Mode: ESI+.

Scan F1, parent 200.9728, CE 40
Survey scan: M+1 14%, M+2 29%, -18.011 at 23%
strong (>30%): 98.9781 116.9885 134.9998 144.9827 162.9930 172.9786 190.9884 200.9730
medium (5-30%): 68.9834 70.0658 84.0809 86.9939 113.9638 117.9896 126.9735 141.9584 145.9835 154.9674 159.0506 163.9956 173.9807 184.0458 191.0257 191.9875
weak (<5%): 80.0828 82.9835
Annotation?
Mass differences fit CO to 172.9786, C2H2O3 to 126.9735. Formula: undetermined. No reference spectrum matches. Observed at 0.4 min.

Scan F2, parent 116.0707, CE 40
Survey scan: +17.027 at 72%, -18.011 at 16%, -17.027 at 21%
strong (>30%): 70.0656 [C4H8N+ pyrrolinium (proline/pyrrolidine immonium)]
medium (5-30%): 116.0710 [precursor]
weak (<5%): 79.4074 80.1552 83.9927
Annotation?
[M+H]+ of C5H9NO2, probably Proline, O=C(O)C1CCCN1. Likely class: Carboxylic acids and derivatives. A better scan would help confirm this. Confidence 0.86. Observed at 0.4 min.
Ranked candidates for C5H9NO2 [M+H]+: Proline, O=C(O)C1CCCN1: 0.86; not listed: 0.14

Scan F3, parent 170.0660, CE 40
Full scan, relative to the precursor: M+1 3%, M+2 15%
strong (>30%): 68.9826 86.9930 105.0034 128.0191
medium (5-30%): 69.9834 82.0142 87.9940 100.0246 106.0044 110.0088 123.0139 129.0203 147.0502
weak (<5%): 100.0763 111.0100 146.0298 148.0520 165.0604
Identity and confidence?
Reads as magnesium adduct ion (MgC6H12NO3+). Confidence 0.86. Observed at 0.4 min.

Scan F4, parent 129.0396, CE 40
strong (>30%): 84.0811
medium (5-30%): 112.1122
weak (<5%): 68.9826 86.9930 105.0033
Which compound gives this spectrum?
Reads as magnesium adduct ion (MgC4H9O3+). A better scan would help confirm this. Confidence 0.74. The spectrum may be mixed. Observed at 0.4 min.

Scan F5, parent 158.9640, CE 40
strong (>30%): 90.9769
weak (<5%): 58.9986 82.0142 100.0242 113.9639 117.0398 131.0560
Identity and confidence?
Reads as inorganic or metal-containing ion. Confidence 0.80. Observed at 0.4 min.

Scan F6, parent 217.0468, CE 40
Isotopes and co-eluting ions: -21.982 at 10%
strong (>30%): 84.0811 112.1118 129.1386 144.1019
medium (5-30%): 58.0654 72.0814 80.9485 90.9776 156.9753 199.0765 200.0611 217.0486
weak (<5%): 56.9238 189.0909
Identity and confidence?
By mass alone: 84.0811 C5H10N+, 58.0654 C3H8N+. Formula: undetermined. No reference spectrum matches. Observed at 0.4 min.

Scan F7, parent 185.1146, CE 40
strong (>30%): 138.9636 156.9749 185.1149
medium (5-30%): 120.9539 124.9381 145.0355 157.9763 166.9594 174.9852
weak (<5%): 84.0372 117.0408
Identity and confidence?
Reads as inorganic or metal-containing ion. Confidence 0.80. The spectrum may be mixed. Observed at 0.4 min.

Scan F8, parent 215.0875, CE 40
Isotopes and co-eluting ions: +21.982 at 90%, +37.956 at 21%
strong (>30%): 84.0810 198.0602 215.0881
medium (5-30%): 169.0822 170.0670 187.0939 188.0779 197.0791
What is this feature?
Mass differences fit HCN to 188.0779, CO to 187.0939, CH2O2 to 169.0822. Formula: undetermined. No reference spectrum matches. Observed at 0.4 min.

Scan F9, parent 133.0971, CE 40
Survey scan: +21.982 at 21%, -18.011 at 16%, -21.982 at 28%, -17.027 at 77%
strong (>30%): 54.3082 70.0654 [C4H8N+ (CH5NO2 lost)] 71.5283 74.0240 [C2H4NO2+ (C3H9N lost)]
Best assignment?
[M+H]+ of C5H12N2O2; best candidate, uncertain: Ornithine, NCCCC(N)C(=O)O. A better scan would help confirm this. Confidence 0.62. Observed at 0.4 min.
Ranked candidates for C5H12N2O2 [M+H]+: Ornithine, NCCCC(N)C(=O)O: 0.62; not listed: 0.38

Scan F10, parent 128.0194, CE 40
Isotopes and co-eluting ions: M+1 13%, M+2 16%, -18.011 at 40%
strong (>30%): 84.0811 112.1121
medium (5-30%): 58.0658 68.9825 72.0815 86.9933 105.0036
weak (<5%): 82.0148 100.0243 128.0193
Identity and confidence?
Formula: undetermined. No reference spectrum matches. Observed at 0.4 min.

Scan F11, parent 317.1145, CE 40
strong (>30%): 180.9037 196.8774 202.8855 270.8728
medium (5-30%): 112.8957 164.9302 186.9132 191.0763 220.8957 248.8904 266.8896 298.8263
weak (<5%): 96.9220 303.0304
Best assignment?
The ion is C16H22KO4+. Another ion of the same compound would help confirm this. Much of the strong signal is not assigned to this ion. The spectrum may be mixed. Observed at 0.4 min.

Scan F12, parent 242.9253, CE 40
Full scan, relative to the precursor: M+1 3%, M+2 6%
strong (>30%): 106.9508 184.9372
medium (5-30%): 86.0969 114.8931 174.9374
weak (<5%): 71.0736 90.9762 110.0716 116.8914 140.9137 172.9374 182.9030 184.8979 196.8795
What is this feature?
Reads as inorganic or metal-containing ion. Confidence 0.80. Observed at 0.4 min.

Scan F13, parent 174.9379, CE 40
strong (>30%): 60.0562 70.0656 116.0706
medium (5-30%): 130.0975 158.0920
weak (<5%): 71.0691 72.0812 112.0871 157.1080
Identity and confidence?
Formula: undetermined. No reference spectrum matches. The spectrum may be mixed. Observed at 0.4 min.

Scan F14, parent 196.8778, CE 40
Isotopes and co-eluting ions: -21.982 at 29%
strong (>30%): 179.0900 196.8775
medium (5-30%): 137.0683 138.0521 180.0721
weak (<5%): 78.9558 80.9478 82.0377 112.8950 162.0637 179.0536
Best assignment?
Reads as inorganic or metal-containing ion. A better scan would help confirm this. Confidence 0.78. Observed at 0.4 min.

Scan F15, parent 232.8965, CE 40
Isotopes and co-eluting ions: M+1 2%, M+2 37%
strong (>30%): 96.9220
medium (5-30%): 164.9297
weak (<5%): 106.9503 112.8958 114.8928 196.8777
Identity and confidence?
Reads as inorganic or metal-containing ion. Confidence 0.80. Observed at 0.4 min.

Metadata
Organism: Homo sapiens
Instrument: Thermo Orbitrap Exploris 120
Run details: method: positive ion mode, C18; material: whole blood; chromatography: Reversed phase; ACQUITY UPLC BEH C18 (100 x 2.1mm,1.7um)
Title: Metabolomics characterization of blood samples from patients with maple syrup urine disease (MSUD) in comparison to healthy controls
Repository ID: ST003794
